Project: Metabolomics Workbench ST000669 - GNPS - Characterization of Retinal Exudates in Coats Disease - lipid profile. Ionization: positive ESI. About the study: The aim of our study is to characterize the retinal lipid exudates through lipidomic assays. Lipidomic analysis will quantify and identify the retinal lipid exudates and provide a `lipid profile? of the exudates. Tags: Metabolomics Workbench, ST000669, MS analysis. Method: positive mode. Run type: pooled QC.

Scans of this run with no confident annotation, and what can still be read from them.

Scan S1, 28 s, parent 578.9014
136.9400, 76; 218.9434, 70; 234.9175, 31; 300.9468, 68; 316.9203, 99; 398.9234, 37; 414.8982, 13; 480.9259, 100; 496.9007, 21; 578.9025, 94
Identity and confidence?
Likely inorganic or metal-containing ion. Confidence 0.80.

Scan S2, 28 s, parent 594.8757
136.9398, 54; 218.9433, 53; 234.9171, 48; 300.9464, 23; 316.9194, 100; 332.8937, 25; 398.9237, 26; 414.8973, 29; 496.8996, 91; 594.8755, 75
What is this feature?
Likely inorganic or metal-containing ion. Confidence 0.80.

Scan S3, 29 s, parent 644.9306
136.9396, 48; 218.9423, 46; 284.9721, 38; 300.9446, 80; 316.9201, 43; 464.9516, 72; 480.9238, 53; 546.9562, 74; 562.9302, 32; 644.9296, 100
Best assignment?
Likely inorganic or metal-containing ion. Confidence 0.80.

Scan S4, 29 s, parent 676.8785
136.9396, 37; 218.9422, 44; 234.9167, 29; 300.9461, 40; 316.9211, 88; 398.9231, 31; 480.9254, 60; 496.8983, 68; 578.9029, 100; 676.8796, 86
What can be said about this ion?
Likely inorganic or metal-containing ion. Confidence 0.80.

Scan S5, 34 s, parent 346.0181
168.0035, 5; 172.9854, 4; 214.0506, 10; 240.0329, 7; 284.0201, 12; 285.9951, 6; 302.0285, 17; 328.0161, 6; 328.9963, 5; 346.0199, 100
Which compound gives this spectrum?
Losses from the precursor: CO2 to 302.0285.

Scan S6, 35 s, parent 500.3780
59.0511, 9; 117.0906, 10 C6H13O2+; 175.1315, 14 C9H19O3+; 233.1730, 10 C12H25O4+; 291.2135, 7; 429.3271, 5; 447.3451, 6; 465.3530, 9; 483.3492, 70 C24H51O9+ (loss of NH3); 500.3766, 100 precursor
Best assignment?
Tentatively PPG (8), CC(O)COC(C)COC(C)COC(C)COC(C)COC(C)COC(C)COC(C)CO (C24H50O9, [M+NH4]+). Class: Organooxygen compounds. This scan alone may not settle the call. Confidence 0.65.
Possible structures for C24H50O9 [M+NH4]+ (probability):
  PPG (8), CC(O)COC(C)COC(C)COC(C)COC(C)COC(C)COC(C)COC(C)CO 0.65
  CC(O)COC(C)COC(C)COC(C)COCC(C)OCC(C)OCC(C)OCC(C)O 0.06
  OCCCOCCCOCCCOCCCOCCCOCCCOCCCOCCCO 0.04
  none of these 0.25

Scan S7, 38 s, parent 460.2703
119.0853, 41 C9H11+; 129.0532, 2; 135.0801, 11 C9H11O+; 147.0631, 3; 281.1378, 6 C15H21O5+; 295.1164, 2 C15H19O6+; 397.2069, 2; 415.2101, 44 C24H31O6+ (loss of C2H7N); 443.2071, 14; 460.2654, 100 precursor
Which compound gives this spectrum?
Best ion formula, uncertain: C26H38NO6+. Confidence 0.59.

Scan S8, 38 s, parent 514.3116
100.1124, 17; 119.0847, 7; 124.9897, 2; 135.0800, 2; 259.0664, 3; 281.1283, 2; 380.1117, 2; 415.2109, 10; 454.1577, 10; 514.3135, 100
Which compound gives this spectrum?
Low-mass fragments fit 100.1124 C6H14N+.

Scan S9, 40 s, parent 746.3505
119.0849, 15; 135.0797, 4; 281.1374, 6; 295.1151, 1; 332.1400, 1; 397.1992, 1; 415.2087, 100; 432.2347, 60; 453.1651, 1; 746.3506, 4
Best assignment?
Candidate ion formulas, none certain: C42H52NO11+ 0.14. Low-mass fragments fit 119.0849 C9H11+.

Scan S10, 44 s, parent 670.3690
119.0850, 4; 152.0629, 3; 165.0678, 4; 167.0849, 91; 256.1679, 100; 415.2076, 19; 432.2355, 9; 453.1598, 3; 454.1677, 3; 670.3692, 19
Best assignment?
Candidate ion formulas, none certain: C34H57NO10P+ 0.22.

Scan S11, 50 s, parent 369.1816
55.0561, 2; 57.0721, 1; 83.0502, 12 C5H7O+; 175.0149, 7; 227.0456, 4; 257.0555, 11 C13H9N2O4+; 309.1606, 2; 313.1197, 100 C17H17N2O4+ (loss of C4H8); 352.2731, 2; 369.1808, 56 precursor
Best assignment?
Best ion formula, uncertain: C21H25N2O4+. Confidence 0.73.

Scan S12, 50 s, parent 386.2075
55.0568, 1; 83.0501, 9 C5H7O+; 133.0637, 1; 145.1002, 1; 175.0139, 5 C6H8O4P+; 227.0460, 3; 257.0557, 11 C11H14O5P+; 313.1189, 95 C15H22O5P+ (loss of C4H11N); 369.1811, 100 C19H30O5P+ (loss of NH3); 386.2076, 14 precursor
What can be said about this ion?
Best ion formula, uncertain: C19H33NO5P+. Confidence 0.57.

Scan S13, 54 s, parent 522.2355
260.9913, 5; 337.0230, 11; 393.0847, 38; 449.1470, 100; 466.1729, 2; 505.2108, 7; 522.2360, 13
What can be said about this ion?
Candidate ion formulas, none certain: C23H40NO10S+ 0.46.

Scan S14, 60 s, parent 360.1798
105.0336, 18 C7H5O+; 163.0748, 100 C10H11O2+; 343.1517, 14 C20H23O5+ (loss of NH3); 360.1786, 3 precursor
What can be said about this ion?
Tentatively Di(propylene glycol) dibenzoate, CC(COCC(C)OC(=O)c1ccccc1)OC(=O)c1ccccc1 or a related isomer (C20H22O5, [M+NH4]+). Confidence 0.64.
Possible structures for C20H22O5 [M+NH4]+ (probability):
  Di(propylene glycol) dibenzoate, CC(COCC(C)OC(=O)c1ccccc1)OC(=O)c1ccccc1 0.29
  2-(2-benzoyloxypropoxy)propyl benzoate, CC(COC(=O)c1ccccc1)OCC(C)OC(=O)c1ccccc1 0.10
  2-(1-benzoyloxypropan-2-yloxy)propyl benzoate, CC(COC(=O)c1ccccc1)OC(C)COC(=O)c1ccccc1 0.08
  3-(3-benzoyloxypropoxy)propyl benzoate, O=C(OCCCOCCCOC(=O)c1ccccc1)c1ccccc1 0.07
  none of these 0.46

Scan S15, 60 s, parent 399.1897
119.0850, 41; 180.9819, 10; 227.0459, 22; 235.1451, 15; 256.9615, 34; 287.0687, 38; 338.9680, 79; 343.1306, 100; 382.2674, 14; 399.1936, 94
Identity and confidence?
Losses from the precursor: C4H8 to 343.1306. Low-mass fragments fit 119.0850 C9H11+.

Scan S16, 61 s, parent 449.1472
83.0479, 4 C5H7O+; 133.0640, 3 C9H9O+; 147.1161, 2; 163.0160, 3; 260.9948, 10; 337.0257, 32 C11H15O8P2+; 389.3412, 3; 393.0838, 73 C15H23O8P2+ (loss of C4H8); 413.3381, 2; 449.1483, 100 precursor
Best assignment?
Likely formula C19H30O8P2 ([M+H]+, ion C19H31O8P2+). Confidence 0.70.
Possible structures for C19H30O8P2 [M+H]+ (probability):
  CC(C)(C)c1ccc(OP2(=O)OCC3(COP(=O)(O)OC3)CO2)c(C(C)(C)C)c1 0.51
  none of these 0.49

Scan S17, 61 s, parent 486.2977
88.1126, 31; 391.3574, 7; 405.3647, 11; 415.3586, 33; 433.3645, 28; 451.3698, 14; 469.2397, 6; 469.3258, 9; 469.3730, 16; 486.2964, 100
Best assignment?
Low-mass fragments fit 88.1126 C5H14N+.

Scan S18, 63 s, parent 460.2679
119.0856, 60 C9H11+; 135.0811, 22 C9H11O+; 159.1177, 10 C12H15+; 177.1260, 12 C12H17O+; 187.1120, 12 C13H15O+; 309.1682, 29 C17H25O5+; 415.2071, 44; 425.2276, 59; 443.2368, 15; 460.2693, 100 precursor
Annotation?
Likely formula C26H34O6 ([M+NH4]+, ion C26H38NO6+). Confidence 0.80.

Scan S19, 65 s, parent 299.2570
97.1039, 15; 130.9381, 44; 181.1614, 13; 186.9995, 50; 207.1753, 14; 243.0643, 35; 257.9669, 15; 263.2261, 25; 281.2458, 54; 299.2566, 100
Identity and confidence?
Likely formula C18H34O3 ([M+H]+, ion C18H35O3+).

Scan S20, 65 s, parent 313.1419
65.0404, 3; 91.0547, 75 C7H7+; 121.0262, 2; 121.0342, 1; 149.0231, 100 C8H5O3+; 205.0854, 23 C12H13O3+; 215.1426, 1; 239.0664, 5; 296.1811, 1; 313.1399, 25 precursor
What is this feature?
[M+H]+ of C19H20O4; probably Benzyl butyl phthalate, CCCCOC(=O)c1ccccc1C(=O)OCc1ccccc1 or a near isomer. Class: Benzene and substituted derivatives. Confidence 0.81.
Possible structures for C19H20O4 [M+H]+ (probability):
  Benzyl butyl phthalate, CCCCOC(=O)c1ccccc1C(=O)OCc1ccccc1 0.45
  none of these 0.55

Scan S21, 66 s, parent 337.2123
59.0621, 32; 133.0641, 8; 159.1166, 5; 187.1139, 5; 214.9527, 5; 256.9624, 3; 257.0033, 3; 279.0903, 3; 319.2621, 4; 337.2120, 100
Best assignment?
Best ion formula, uncertain: C18H34KO3+. This ion alone may not settle the call.

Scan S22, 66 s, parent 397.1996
107.0856, 10 C8H11+; 119.0852, 25 C9H11+; 133.0641, 15 C9H9O+; 135.0802, 34 C9H11O+; 149.0970, 5 C10H13O+; 171.1168, 4 C13H15+; 199.1111, 7 C14H15O+; 207.1015, 31 C12H15O3+; 263.1270, 34 C15H19O4+; 397.1993, 100 precursor
Best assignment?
Best ion formula, uncertain: C24H29O5+. Confidence 0.58.
Possible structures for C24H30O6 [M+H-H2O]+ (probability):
  Dimethyldibenzylidene sorbitol, Cc1ccc(C2OC3COC(c4ccc(C)c(C)c4)OC3C(C(O)CO)O2)cc1C 0.10
  Cc1cc(C)cc(C2OC3COC(c4cc(C)cc(C)c4)OC3C(C(O)CO)O2)c1 0.03
  none of these 0.87

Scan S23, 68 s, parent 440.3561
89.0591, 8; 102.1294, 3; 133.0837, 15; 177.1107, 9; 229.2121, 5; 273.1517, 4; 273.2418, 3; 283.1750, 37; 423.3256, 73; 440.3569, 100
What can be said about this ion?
The ion is C22H50NO7+. This scan alone may not settle the call.

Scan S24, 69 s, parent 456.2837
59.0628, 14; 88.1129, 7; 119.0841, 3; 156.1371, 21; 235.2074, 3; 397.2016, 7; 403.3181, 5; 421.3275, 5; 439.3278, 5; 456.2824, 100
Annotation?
Best ion formula, uncertain: C26H38N3O4+.

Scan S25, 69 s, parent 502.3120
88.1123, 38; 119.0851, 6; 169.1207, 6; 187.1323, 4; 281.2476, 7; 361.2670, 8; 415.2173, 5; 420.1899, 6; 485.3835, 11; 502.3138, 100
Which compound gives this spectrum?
Low-mass fragments fit 119.0851 C9H11+, 88.1123 C5H14N+.

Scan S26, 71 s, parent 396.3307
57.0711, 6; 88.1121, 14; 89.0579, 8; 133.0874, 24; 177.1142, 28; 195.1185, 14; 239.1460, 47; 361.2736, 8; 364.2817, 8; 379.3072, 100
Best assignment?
Losses from the precursor: NH3 to 379.3072. Low-mass fragments fit 88.1121 C5H14N+.

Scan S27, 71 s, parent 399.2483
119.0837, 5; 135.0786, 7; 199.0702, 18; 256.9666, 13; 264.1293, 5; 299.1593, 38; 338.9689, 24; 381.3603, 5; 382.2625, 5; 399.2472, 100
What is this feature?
Likely Tri(butoxyethyl)phosphate, CCCCOCCOP(=O)(OCCOCCCC)OCCOCCCC (C18H39O7P, [M+H]+).

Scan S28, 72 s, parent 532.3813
133.0877, 3; 165.0914, 2 C10H13O2+; 177.1131, 4; 233.1888, 2 C16H25O+ (*CCOc1ccc(C(C)(C)CC(C)(C)C)cc1); 277.2139, 7 C18H29O2+ (*CCOCCOc1ccc(C(C)(C)CC(C)(C)C)cc1); 321.2466, 2; 403.2361, 8; 473.2058, 3; 515.3549, 24 C28H51O8+ (loss of NH3); 532.3830, 100 precursor
Annotation?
Likely CC(C)(C)CC(C)(C)c1ccc(OCCOCCOCCOCCOCCOCCOCCO)cc1 (C28H50O8, [M+NH4]+). Confidence 0.72.
Possible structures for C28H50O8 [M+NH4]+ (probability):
  CC(C)(C)CC(C)(C)c1ccc(OCCOCCOCCOCCOCCOCCOCCO)cc1 0.72
  CCCCCC(C)(C)c1ccc(OCCOCCOCCOCCOCCOCCOCCO)cc1 0.03
  none of these 0.25

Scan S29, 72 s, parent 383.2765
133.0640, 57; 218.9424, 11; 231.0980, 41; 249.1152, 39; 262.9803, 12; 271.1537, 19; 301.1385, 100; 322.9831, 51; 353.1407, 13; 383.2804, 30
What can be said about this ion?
Best ion formula, uncertain: C22H39O5+. This ion alone may not settle the call. Much of the strong signal is not assigned to this ion.

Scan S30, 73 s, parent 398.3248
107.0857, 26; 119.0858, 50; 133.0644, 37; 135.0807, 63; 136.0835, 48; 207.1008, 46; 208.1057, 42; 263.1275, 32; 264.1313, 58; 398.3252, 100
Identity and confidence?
Best ion formula, uncertain: C23H44NO4+.

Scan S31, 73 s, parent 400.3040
88.1127, 12; 121.0666, 15; 133.0643, 29 C9H9O+; 165.0913, 14 C10H13O2+; 209.1145, 11; 233.1136, 19; 249.1122, 14; 271.1539, 100 C14H23O5+; 383.2789, 90 C22H39O5+ (loss of NH3); 400.3031, 64 precursor
Best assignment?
Tentatively Triton X-45(n=4), CC(C)(C)CC(C)(C)c1ccc(OCCOCCOCCOCCO)cc1 (C22H38O5, [M+NH4]+). Class: Benzene and substituted derivatives. Confidence 0.55.
Possible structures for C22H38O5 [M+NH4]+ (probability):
  Triton X-45(n=4), CC(C)(C)CC(C)(C)c1ccc(OCCOCCOCCOCCO)cc1 0.55
  CCCCCC(C)(C)c1ccc(OCCOCCOCCOCCO)cc1 0.03
  none of these 0.42

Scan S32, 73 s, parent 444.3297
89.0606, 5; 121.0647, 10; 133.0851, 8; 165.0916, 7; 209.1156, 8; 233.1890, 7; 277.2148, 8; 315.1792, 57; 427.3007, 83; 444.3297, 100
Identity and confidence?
The ion is C24H46NO6+.

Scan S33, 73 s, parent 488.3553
119.0846, 9 C9H11+; 133.0856, 8; 165.0945, 7; 233.1947, 6; 277.2128, 11; 359.2050, 25 C18H31O7+ (*c1ccc(OCCOCCOCCOCCOCCOCCO)cc1); 415.2112, 17; 471.2725, 11; 471.3281, 47 C26H47O7+ (loss of NH3); 488.3553, 100 precursor
Annotation?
Likely CC(C)(C)CC(C)(C)c1ccc(OCCOCCOCCOCCOCCOCCO)cc1 (C26H46O7, [M+NH4]+). This scan alone may not settle the call. Confidence 0.71.
Possible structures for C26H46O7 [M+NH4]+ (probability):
  CC(C)(C)CC(C)(C)c1ccc(OCCOCCOCCOCCOCCOCCO)cc1 0.71
  none of these 0.29

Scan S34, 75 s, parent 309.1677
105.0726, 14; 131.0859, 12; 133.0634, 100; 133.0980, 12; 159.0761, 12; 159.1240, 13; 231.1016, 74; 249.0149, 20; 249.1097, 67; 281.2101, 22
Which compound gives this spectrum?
Low-mass fragments fit 131.0859 C10H11+.
